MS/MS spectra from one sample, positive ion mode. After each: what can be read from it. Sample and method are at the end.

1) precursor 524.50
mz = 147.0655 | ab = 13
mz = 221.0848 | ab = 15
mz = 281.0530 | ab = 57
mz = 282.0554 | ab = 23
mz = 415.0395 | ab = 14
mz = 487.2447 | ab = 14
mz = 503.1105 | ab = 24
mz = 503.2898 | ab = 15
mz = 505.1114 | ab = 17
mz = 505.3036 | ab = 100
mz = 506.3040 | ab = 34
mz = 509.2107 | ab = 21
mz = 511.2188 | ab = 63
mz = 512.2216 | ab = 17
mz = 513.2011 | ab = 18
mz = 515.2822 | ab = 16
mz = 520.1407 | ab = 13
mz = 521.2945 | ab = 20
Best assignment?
Likely siloxane background ion. A better scan would help confirm this. Retention 6.7 min.

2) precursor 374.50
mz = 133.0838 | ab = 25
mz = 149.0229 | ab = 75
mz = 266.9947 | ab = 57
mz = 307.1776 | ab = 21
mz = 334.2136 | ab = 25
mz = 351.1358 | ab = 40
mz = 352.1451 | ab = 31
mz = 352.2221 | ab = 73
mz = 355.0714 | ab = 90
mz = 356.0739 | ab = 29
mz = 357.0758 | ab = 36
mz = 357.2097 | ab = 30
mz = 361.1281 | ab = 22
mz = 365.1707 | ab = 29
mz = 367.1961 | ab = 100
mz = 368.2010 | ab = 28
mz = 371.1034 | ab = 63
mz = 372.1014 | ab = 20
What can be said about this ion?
Likely siloxane background ion. A better scan would help confirm this. Retention 6.8 min.

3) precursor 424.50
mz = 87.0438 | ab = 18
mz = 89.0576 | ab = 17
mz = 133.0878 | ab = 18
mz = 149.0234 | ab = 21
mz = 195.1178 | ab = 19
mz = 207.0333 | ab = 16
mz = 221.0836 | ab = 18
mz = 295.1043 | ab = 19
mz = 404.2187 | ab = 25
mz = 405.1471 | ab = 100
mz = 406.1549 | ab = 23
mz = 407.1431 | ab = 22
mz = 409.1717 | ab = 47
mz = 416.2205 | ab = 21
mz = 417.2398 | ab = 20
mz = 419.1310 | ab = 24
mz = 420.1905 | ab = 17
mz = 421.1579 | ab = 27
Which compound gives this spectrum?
Likely siloxane background ion. A better scan would help confirm this. Retention 6.8 min.

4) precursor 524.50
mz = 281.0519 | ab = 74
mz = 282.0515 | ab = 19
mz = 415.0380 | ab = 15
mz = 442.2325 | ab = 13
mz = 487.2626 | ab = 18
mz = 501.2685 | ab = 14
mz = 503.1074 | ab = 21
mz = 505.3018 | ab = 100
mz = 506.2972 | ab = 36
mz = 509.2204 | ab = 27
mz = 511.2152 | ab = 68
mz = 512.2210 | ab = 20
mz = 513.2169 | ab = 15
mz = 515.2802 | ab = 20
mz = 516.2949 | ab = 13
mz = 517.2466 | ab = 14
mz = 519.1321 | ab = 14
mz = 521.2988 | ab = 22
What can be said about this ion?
Likely siloxane background ion. A better scan would help confirm this. Retention 6.8 min.

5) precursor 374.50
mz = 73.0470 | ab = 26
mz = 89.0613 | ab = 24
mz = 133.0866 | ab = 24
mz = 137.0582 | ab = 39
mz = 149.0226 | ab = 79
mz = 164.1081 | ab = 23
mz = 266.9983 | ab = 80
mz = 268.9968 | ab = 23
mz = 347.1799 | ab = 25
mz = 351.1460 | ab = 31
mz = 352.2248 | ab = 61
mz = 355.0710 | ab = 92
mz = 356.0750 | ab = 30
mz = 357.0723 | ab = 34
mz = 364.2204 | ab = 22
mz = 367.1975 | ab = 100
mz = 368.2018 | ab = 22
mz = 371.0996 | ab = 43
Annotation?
Likely siloxane background ion. A better scan would help confirm this. Retention 6.8 min.

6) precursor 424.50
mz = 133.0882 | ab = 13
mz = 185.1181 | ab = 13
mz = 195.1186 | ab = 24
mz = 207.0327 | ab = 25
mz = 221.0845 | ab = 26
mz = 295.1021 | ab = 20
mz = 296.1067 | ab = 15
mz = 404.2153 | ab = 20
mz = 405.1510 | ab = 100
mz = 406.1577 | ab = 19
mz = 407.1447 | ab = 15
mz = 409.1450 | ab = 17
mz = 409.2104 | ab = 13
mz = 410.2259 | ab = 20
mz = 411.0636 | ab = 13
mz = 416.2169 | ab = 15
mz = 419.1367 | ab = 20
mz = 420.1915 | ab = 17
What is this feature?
Likely siloxane background ion. A better scan would help confirm this. Retention 6.8 min.

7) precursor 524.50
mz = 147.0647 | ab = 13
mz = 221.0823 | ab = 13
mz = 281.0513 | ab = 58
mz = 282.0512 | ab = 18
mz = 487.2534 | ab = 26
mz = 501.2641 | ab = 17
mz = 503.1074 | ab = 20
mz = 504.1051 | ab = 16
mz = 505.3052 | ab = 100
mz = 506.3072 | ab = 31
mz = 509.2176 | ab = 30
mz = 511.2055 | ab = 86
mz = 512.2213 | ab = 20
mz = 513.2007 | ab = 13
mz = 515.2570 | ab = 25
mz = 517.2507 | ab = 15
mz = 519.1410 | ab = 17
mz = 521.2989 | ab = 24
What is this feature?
Likely siloxane background ion. A better scan would help confirm this. Retention 6.8 min.

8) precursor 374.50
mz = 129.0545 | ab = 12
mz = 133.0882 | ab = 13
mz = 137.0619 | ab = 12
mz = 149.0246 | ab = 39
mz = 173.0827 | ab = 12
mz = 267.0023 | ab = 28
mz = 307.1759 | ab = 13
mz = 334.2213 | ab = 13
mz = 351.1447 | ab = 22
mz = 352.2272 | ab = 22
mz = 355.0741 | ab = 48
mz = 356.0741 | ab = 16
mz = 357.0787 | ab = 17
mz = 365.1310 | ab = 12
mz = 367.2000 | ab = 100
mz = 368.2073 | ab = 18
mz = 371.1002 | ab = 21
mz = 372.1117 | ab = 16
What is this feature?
Likely siloxane background ion. A better scan would help confirm this. Retention 6.8 min.

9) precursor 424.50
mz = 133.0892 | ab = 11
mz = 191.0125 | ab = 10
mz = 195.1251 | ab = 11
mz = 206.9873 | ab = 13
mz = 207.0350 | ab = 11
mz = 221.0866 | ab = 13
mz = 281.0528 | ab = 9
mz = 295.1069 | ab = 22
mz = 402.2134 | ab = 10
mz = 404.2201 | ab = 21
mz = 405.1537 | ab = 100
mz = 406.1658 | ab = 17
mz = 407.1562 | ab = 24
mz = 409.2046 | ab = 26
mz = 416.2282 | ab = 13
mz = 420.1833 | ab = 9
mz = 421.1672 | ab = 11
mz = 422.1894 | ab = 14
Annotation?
Likely siloxane background ion. A better scan would help confirm this. Retention 6.8 min.

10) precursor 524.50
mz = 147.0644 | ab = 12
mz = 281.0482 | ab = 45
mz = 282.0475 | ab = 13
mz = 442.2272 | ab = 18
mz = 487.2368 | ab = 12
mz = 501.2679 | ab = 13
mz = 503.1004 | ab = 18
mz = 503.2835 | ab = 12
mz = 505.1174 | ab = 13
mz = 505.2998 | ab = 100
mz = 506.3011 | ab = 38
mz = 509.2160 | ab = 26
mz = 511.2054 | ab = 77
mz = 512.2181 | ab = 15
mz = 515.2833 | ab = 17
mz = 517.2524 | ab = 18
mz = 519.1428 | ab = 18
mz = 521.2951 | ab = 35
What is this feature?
Likely siloxane background ion. A better scan would help confirm this. Retention 6.8 min.

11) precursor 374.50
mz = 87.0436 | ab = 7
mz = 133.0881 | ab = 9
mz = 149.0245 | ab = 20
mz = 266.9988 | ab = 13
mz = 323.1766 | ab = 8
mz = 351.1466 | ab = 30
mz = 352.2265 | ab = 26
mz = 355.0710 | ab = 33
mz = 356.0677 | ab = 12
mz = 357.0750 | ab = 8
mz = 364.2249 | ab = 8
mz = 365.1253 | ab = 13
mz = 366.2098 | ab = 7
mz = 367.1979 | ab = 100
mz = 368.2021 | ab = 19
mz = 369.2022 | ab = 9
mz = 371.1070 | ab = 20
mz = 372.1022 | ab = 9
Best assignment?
Likely siloxane background ion. A better scan would help confirm this. Retention 6.8 min.

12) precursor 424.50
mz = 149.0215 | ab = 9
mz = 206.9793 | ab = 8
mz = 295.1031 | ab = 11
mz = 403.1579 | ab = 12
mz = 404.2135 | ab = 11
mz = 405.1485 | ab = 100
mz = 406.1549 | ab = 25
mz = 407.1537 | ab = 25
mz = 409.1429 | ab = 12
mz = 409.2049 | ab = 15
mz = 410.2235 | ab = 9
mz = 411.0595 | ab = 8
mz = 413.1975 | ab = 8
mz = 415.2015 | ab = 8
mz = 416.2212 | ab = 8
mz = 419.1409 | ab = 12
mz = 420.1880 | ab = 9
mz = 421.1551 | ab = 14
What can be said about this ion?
Likely siloxane background ion. A better scan would help confirm this. Retention 6.8 min.

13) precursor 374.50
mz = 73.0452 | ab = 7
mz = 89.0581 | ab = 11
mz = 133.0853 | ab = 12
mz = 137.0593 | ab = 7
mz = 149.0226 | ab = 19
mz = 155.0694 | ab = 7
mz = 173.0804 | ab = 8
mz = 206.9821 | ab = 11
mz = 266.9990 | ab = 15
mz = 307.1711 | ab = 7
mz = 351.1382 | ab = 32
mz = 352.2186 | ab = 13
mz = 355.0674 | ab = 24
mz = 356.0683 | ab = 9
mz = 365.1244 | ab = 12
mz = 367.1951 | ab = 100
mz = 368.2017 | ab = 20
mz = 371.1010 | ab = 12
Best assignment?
Likely siloxane background ion. A better scan would help confirm this. Retention 6.8 min.

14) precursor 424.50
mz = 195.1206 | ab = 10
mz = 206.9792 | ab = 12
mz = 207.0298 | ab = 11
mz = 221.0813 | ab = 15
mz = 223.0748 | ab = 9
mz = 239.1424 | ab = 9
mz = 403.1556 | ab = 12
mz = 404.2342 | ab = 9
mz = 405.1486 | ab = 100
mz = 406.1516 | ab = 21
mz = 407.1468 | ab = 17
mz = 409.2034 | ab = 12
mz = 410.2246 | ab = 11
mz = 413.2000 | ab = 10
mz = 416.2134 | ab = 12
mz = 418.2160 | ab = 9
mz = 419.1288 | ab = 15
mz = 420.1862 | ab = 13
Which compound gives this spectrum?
Likely siloxane background ion. A better scan would help confirm this. Retention 6.8 min.

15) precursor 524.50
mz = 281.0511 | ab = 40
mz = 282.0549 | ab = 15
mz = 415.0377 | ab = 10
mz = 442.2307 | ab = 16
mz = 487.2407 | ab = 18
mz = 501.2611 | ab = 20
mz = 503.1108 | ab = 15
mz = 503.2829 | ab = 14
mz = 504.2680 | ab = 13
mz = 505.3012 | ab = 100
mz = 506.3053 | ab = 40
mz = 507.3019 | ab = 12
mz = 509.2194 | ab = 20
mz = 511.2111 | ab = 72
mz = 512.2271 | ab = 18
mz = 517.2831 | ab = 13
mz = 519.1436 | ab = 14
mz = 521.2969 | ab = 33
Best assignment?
Likely siloxane background ion. A better scan would help confirm this. Retention 6.8 min.

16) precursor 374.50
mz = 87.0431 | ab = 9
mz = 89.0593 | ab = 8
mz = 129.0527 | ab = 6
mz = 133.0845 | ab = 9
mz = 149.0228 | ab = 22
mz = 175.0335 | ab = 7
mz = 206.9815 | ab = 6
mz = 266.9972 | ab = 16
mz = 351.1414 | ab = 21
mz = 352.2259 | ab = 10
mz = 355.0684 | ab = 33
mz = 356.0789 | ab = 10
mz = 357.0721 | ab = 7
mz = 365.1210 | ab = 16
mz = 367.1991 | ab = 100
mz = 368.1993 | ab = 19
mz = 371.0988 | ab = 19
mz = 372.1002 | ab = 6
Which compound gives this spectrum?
Likely siloxane background ion. A better scan would help confirm this. Retention 6.8 min.

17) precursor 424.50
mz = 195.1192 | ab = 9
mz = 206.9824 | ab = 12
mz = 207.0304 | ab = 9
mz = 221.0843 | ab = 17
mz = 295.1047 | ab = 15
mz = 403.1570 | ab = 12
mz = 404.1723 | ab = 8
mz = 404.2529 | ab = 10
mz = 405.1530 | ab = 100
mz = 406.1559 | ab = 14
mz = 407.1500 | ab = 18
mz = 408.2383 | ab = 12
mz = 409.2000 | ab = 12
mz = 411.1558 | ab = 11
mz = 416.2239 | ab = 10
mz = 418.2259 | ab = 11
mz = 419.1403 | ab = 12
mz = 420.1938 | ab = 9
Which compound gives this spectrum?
Likely siloxane background ion. A better scan would help confirm this. Retention 6.8 min.

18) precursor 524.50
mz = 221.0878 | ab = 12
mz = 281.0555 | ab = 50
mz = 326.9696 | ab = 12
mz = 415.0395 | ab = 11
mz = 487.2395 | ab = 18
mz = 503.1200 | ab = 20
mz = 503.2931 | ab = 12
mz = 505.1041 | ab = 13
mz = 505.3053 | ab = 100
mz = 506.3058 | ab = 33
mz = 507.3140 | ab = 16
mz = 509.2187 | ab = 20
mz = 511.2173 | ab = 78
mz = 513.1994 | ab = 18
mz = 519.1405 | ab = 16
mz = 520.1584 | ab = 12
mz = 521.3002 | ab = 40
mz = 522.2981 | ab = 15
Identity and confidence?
Likely siloxane background ion. A better scan would help confirm this. Retention 6.8 min.

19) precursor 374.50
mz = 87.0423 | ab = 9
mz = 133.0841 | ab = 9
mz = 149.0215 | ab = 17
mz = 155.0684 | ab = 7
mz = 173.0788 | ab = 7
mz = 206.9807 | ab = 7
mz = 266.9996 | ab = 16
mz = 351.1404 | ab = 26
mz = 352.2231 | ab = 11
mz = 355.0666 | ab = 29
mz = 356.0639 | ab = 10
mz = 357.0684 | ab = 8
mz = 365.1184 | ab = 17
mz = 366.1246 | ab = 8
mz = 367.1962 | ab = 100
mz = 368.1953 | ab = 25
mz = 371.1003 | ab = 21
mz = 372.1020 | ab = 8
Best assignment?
Likely siloxane background ion. A better scan would help confirm this. Retention 6.8 min.

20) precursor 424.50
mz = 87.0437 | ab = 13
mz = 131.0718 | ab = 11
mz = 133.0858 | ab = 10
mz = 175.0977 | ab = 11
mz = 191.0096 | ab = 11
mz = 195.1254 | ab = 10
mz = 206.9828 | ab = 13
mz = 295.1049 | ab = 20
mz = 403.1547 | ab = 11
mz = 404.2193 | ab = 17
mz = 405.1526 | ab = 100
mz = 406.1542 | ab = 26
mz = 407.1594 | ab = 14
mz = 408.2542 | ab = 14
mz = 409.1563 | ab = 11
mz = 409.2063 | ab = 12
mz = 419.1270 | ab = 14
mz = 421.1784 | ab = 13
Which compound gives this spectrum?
Likely siloxane background ion. A better scan would help confirm this. Retention 6.8 min.

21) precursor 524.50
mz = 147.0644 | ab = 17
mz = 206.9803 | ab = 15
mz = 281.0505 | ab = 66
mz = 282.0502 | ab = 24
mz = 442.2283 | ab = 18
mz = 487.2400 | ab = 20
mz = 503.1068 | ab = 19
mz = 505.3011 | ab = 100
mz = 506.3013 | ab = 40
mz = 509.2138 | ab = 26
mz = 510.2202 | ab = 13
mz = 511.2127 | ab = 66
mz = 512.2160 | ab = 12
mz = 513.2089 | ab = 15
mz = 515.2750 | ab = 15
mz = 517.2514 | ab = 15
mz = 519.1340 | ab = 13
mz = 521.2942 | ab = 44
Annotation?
Likely siloxane background ion. A better scan would help confirm this. Retention 6.8 min.

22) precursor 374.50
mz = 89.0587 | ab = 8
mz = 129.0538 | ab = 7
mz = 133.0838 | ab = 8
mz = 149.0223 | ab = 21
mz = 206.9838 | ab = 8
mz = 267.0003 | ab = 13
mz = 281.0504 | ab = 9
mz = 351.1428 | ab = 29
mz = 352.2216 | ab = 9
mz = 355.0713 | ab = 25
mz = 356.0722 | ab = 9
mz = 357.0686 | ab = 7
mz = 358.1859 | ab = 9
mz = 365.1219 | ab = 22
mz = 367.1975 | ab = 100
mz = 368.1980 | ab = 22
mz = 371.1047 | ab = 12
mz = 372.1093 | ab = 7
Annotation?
Likely siloxane background ion. A better scan would help confirm this. Retention 6.8 min.

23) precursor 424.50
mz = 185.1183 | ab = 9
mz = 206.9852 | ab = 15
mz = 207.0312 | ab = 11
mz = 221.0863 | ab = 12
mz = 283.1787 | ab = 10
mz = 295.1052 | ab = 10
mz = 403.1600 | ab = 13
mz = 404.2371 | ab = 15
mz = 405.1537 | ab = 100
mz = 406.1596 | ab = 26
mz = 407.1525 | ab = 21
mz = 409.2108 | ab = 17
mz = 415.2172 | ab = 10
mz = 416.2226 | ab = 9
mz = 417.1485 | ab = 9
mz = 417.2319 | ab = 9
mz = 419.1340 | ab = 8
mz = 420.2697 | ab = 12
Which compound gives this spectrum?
Likely siloxane background ion. A better scan would help confirm this. Retention 6.8 min.

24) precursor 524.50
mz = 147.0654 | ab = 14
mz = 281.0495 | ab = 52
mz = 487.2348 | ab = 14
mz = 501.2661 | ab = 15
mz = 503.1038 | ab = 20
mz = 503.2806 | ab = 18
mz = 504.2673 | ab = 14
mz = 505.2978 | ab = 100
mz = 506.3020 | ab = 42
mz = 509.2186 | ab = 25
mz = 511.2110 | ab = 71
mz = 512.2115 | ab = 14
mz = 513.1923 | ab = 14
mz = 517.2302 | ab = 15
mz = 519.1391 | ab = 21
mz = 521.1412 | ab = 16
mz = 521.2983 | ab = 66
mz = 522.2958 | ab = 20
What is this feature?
Likely siloxane background ion. A better scan would help confirm this. Retention 6.8 min.

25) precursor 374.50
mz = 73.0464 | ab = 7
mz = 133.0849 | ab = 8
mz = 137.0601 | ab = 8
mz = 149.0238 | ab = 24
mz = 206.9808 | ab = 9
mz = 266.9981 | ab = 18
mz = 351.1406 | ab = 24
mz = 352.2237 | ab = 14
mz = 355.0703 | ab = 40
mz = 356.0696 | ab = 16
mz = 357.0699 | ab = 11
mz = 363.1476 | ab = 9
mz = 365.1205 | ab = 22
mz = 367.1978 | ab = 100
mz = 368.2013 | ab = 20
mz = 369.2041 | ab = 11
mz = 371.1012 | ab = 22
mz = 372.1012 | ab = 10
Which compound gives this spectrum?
Likely siloxane background ion. A better scan would help confirm this. Retention 6.8 min.

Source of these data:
Source: Homo sapiens
Mass spectrometer: TripleTOF 5600+
Clinical group: NASH with hepatocellular carcinoma
Material: serum
Method: SWATH positive mode
Title: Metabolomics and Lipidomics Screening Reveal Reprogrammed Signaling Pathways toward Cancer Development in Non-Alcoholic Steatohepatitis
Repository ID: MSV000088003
